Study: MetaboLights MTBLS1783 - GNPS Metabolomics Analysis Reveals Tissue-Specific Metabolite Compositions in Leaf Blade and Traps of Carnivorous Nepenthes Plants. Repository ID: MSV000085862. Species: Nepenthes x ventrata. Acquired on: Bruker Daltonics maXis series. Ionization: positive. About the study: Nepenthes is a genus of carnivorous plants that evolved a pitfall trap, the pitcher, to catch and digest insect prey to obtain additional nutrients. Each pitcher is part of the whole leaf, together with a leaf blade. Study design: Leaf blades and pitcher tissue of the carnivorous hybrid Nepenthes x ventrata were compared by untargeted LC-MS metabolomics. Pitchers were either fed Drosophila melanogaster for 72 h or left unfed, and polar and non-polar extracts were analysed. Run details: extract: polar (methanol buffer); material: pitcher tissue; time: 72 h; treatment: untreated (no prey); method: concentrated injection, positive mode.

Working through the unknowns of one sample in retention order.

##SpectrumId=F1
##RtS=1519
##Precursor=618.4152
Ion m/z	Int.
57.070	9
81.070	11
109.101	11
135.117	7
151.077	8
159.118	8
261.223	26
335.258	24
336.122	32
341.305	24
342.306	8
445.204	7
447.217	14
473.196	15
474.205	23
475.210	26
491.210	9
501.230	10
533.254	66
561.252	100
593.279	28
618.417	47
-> Small ions: 135.117 C10H15+, 109.101 C8H13+, 81.070 C6H9+, 57.070 C4H9+. Formula: undetermined. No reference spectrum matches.

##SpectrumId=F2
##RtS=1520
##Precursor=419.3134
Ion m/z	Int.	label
57.070	13	C4H9+
71.087	23
85.101	19	C6H13+
127.146	13
137.097	7	C9H13O+
149.023	100	C8H5O3+
150.024	7
151.077	35
152.080	9
153.052	15
167.035	6	C8H7O4+
173.834	7
177.992	6
185.095	5	C13H13O+
314.021	4
363.263	6
412.394	8
417.298	5
417.367	5
417.393	5
-> Likely formula C26H42O4 ([M+H]+, ion C26H43O4+). Class: Benzene and substituted derivatives. A better scan would help confirm this.
Chance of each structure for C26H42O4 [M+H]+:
Diisononyl phthalate, CC(C)CCCCCCOC(=O)c1ccccc1C(=O)OCCCCCCC(C)C: 0.17
Octyl decyl phthalate, CCCCCCCCCCOC(=O)c1ccccc1C(=O)OCCCCCCCC: 0.05
other: 0.78

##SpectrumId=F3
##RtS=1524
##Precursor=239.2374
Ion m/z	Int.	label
45.033	14	C2H5O+
55.055	20	C4H7+
57.070	100	C4H9+
67.933	9
71.085	7	C5H11+
72.095	7
73.065	12	C4H9O+
81.070	27	C6H9+
83.085	24	C6H11+
85.101	8	C6H13+
86.079	8
95.060	10
95.084	35	C7H11+
105.047	10
135.972	9
137.132	10	C10H17+
147.043	7
153.090	6
155.973	6
174.972	8
217.036	7
227.035	22
-> Likely formula C16H32O2 ([M+H-H2O]+, ion C16H31O+). Class: Fatty Acyls. A better scan would help confirm this.

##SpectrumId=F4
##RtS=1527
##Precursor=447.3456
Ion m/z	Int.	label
81.069	12	C6H9+
83.084	16
93.069	23	C7H9+
95.090	12
97.115	12
111.118	19	C8H15+
123.120	11
138.064	11
139.038	24	C7H7O3+
150.070	12
151.076	24
161.094	11
167.070	100	C9H11O3+
168.078	11	C9H12O3+•
181.051	26
181.091	11
193.087	17
201.091	12	C13H13O2+
205.085	22	C12H13O3+
215.104	12
429.335	14	C28H45O3+ (loss of H2O)
447.349	36	precursor
-> Tentative composition C28H47O4+.

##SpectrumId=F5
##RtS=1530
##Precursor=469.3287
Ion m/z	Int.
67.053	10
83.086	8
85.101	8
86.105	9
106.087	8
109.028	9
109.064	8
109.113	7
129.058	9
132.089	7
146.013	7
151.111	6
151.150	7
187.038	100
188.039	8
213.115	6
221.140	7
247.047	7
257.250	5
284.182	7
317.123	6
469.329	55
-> Tentative composition C28H46NaO4+. This ion alone may not settle the call.

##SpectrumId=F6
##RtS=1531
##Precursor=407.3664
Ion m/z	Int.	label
81.071	46	C6H9+
89.060	30
95.086	95	C7H11+
105.068	37
107.085	52	C8H11+
109.100	98	C8H13+
119.085	37	C9H11+
121.101	73	C9H13+
123.115	54
133.101	42	C10H13+
135.117	29	C10H15+
137.130	29
149.130	32
173.131	42	C13H17+
175.145	22
177.160	37
187.148	28	C14H19+
189.162	35
203.178	36	C15H23+
215.177	37
283.241	35	C21H31+
407.368	100	precursor
-> Ion formula C30H47+; adduct and structure open. A better scan would help confirm this.

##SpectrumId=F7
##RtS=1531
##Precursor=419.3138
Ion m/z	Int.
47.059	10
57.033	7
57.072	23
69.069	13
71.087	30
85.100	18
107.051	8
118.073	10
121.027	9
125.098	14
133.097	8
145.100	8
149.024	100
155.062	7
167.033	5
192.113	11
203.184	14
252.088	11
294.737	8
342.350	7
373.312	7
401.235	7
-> Ion formula C26H43O4+; adduct and structure open. A better scan would help confirm this.

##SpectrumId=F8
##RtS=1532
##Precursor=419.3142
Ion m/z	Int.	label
57.070	31	C4H9+
71.086	47	C5H11+
71.097	11
77.036	7
89.020	7
97.026	8
149.023	100	C8H5O3+
149.045	5
150.025	9
154.124	8
167.035	8	C8H7O4+
239.148	13
257.154	7
289.285	5
347.258	13	C22H35O3+ (loss of C4H8O)
-> Likely formula C26H42O4 ([M+H]+, ion C26H43O4+). Class: Benzene and substituted derivatives.
Chance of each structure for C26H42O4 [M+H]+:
Diisononyl phthalate, CC(C)CCCCCCOC(=O)c1ccccc1C(=O)OCCCCCCC(C)C: 0.30
Bis(3,5,5-trimethylhexyl) phthalate, CC(CCOC(=O)c1ccccc1C(=O)OCCC(C)CC(C)(C)C)CC(C)(C)C: 0.07
CC(C)CCCCCCCOC(=O)c1ccccc1C(=O)OCCCCCC(C)C: 0.05
bis(2,6-dimethylheptyl) benzene-1,2-dicarboxylate, CC(C)CCCC(C)COC(=O)c1ccccc1C(=O)OCC(C)CCCC(C)C: 0.03
other: 0.55

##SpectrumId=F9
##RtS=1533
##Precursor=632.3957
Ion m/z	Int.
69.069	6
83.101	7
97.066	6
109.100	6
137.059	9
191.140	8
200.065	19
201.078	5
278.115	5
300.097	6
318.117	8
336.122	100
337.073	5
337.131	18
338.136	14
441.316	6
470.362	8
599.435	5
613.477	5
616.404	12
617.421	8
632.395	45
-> Small ions: 97.066 C6H9O+, 69.069 C5H9+. Formula: undetermined. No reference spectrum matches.

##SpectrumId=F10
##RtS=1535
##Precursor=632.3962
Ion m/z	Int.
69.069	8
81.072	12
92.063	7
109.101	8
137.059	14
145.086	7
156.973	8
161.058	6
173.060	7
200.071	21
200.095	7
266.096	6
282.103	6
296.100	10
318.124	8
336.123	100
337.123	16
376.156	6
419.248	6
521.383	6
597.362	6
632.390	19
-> Small ions: 109.101 C8H13+, 69.069 C5H9+. Formula: undetermined. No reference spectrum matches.

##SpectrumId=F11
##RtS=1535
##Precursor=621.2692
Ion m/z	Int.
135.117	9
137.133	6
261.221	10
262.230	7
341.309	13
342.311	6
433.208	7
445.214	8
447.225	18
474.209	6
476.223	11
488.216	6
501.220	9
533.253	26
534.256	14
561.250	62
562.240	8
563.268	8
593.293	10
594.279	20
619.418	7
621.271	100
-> Mass differences fit C2H4O2 to 561.250. Small ions: 137.133 C10H17+, 135.117 C10H15+. Formula: undetermined. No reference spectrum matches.

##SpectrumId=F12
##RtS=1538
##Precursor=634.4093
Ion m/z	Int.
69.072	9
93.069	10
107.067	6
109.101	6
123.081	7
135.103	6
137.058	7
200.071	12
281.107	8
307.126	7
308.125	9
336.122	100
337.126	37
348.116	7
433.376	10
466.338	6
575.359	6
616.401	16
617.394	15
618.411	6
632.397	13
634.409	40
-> Mass differences fit H2O to 616.401. Small ions: 109.101 C8H13+. Formula: undetermined. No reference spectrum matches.

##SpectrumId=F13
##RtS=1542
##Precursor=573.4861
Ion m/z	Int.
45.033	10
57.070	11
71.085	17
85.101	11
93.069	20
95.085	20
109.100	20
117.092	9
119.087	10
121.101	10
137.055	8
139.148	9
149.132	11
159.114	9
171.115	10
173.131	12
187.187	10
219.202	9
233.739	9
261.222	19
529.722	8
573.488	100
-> Tentative composition C37H65O4+. A better scan would help confirm this.

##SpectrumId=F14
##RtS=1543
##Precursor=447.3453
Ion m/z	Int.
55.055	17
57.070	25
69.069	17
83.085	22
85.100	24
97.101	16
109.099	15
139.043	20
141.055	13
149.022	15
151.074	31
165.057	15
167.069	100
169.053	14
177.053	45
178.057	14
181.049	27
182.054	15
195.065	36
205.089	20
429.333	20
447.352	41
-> Tentative composition C28H47O4+.

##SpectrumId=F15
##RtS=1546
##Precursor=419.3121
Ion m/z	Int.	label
57.070	16	C4H9+
71.086	35	C5H11+
85.100	20	C6H13+
96.014	9
99.117	8	C7H15+
105.070	14	C8H9+
105.083	6
109.064	13	C7H9O+
110.130	7
116.057	7
121.098	8
123.117	7	C9H15+
124.119	7
125.960	7
135.115	7
137.060	16	C8H9O2+
149.022	100	C8H5O3+
150.025	18
177.090	21	C11H13O2+
215.107	6	C14H15O2+
321.111	7
364.166	8
-> Likely formula C26H42O4 ([M+H]+, ion C26H43O4+). Class: Benzene and substituted derivatives.
Chance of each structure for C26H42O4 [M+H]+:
Maxacalcitol, C=C1C(=CC=C2CCCC3(C)C2CCC3C(C)OCCC(C)(C)O)CC(O)CC1O: 0.22
Diisononyl phthalate, CC(C)CCCCCCOC(=O)c1ccccc1C(=O)OCCCCCCC(C)C: 0.03
other: 0.75
